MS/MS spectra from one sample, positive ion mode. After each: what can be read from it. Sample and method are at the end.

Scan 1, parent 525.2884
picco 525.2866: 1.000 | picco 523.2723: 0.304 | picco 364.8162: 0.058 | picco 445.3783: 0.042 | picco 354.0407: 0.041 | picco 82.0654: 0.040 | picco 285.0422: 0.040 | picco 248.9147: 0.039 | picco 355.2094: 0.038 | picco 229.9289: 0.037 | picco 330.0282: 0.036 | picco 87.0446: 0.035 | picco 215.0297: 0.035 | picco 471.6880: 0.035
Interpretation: Ion formula C22H46NaO12+; adduct and structure open. This ion alone may not settle the call. RT 132 s.

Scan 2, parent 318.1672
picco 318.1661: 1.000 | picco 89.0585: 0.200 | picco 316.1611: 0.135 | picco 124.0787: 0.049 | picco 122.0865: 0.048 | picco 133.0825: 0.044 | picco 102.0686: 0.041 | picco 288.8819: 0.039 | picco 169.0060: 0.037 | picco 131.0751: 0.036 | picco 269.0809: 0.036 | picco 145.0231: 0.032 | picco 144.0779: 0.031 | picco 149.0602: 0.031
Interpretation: Best ion formula, uncertain: C16H25NNaO4+. This ion alone may not settle the call. RT 132 s.

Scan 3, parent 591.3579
picco 89.0595: 1.000 C4H9O2+ (piece *CCOCCO) | picco 133.0864: 0.774 C6H13O3+ (piece *CCOCCOCCO) | picco 177.1141: 0.733 | picco 591.3605: 0.195 C26H55O14+ precursor | picco 175.0974: 0.130 C8H15O4+ | picco 87.0423: 0.110 | picco 221.1336: 0.108 C17H17+ | picco 219.1230: 0.069 C10H19O5+ | picco 202.0948: 0.063 | picco 280.0734: 0.060 | picco 397.2378: 0.056 | picco 343.0768: 0.055 | picco 459.2654: 0.053 | picco 399.4586: 0.051
Interpretation: [M+H]+ of C26H54O14, probably HO-PEG13-OH, OCCOCCOCCOCCOCCOCCOCCOCCOCCOCCOCCOCCOCCO. This scan alone may not settle the call. Confidence 0.78. RT 129 s.
Candidates for C26H54O14 [M+H]+, with the chance of each: HO-PEG13-OH, OCCOCCOCCOCCOCCOCCOCCOCCOCCOCCOCCOCCOCCO, p=0.78; something else, p=0.22

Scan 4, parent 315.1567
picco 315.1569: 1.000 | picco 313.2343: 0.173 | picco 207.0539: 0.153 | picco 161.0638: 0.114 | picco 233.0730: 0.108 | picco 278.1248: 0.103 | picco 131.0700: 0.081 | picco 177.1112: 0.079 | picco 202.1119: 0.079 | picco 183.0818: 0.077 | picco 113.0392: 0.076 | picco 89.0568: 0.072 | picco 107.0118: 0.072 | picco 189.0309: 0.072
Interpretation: By mass alone: 113.0392 C9H5+. RT 131 s.

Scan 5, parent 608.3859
picco 133.0855: 1.000 C6H13O3+ (piece *CCOCCOCCO) | picco 89.0597: 0.966 C4H9O2+ (piece *CCOCCO) | picco 591.3572: 0.880 C26H55O14+ (NH3 lost) | picco 608.3878: 0.484 C26H58NO14+ precursor | picco 177.1129: 0.461 C8H17O4+ (piece *CCOCCOCCOCCO) | picco 103.0395: 0.328 C4H7O3+ | picco 592.3676: 0.301 | picco 221.1371: 0.264 C10H21O5+ (piece *CCOCCOCCOCCOCCO) | picco 87.0436: 0.197 C4H7O2+ | picco 90.0653: 0.136 | picco 175.0959: 0.123 C8H15O4+ | picco 156.0843: 0.115 | picco 605.2815: 0.104 | picco 239.1539: 0.099
Interpretation: [M+NH4]+ of C26H54O14, probably HO-PEG13-OH, OCCOCCOCCOCCOCCOCCOCCOCCOCCOCCOCCOCCOCCO. Class: Organooxygen compounds. Confidence 0.83. RT 130 s.
Candidates for C26H54O14 [M+NH4]+, with the chance of each: HO-PEG13-OH, OCCOCCOCCOCCOCCOCCOCCOCCOCCOCCOCCOCCOCCO, p=0.83; something else, p=0.17

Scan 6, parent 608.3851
picco 89.0596: 1.000 C4H9O2+ (piece *CCOCCO) | picco 133.0860: 0.815 C6H13O3+ (piece *CCOCCOCCO) | picco 608.3845: 0.709 C26H58NO14+ precursor | picco 591.3602: 0.675 C26H55O14+ (NH3 lost) | picco 177.1132: 0.427 | picco 592.3618: 0.167 | picco 87.0427: 0.102 | picco 103.0393: 0.101 C4H7O3+ | picco 547.3350: 0.098 C24H51O13+ (piece *OCCOCCOCCOCCOCCOCCOCCOCCOCCOCCOCCOCCO) | picco 221.1372: 0.093 C10H21O5+ (piece *CCOCCOCCOCCOCCO) | picco 265.1628: 0.082 C12H25O6+ (piece *CCOCCOCCOCCOCCOCCO) | picco 239.1507: 0.065 | picco 353.2112: 0.064 | picco 178.1169: 0.063
Interpretation: [M+NH4]+ of C26H54O14, probably HO-PEG13-OH, OCCOCCOCCOCCOCCOCCOCCOCCOCCOCCOCCOCCOCCO. Class: Organooxygen compounds. Confidence 0.84. RT 131 s.
Candidates for C26H54O14 [M+NH4]+, with the chance of each: HO-PEG13-OH, OCCOCCOCCOCCOCCOCCOCCOCCOCCOCCOCCOCCOCCO, p=0.84; something else, p=0.16

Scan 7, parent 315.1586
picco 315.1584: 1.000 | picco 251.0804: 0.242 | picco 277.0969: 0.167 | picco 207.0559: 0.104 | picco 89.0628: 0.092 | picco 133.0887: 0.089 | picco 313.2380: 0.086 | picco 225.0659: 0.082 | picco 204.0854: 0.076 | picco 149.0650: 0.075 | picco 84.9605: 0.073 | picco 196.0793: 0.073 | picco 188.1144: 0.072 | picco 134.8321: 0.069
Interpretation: Best ion formula, uncertain: C19H23O4+. The call may need more than this one scan. RT 132 s.

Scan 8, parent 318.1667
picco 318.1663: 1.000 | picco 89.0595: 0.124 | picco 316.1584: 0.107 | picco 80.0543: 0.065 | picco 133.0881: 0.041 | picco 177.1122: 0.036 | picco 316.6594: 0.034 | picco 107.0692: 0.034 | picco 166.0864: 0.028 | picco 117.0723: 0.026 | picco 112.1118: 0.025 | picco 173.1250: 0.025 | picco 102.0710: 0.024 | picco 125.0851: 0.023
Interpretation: By mass alone: 112.1118 C7H14N+, 107.0692 C4H11O3+, 89.0595 C4H9O2+. RT 134 s.

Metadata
Source: Homo sapiens
Acquired on: maXis
Material: feces (swab extract)
Extract: 90% ethanol
Method: RP C18 LC-MS/MS positive, maXis qTOF
Project: AMG 500 antibiotics 09222016
Accession: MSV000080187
